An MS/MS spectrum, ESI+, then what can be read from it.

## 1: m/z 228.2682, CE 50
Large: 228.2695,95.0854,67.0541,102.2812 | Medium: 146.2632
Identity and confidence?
Composition C15H34N+; not identified further. The spectrum may be mixed. It comes off at 18.6 min.

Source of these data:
Organism or sample type: Homo sapiens (uninfected)
Acquired on: Thermo Orbitrap Exploris 240
Sample metadata: health: uninfected; material: red blood cells; treatment: vehicle (DMSO); time: 8 h; chromatography: HILIC; Atlantis Premier BEH Z-HILIC (100 x 2.1mm, 1.7um)
Project: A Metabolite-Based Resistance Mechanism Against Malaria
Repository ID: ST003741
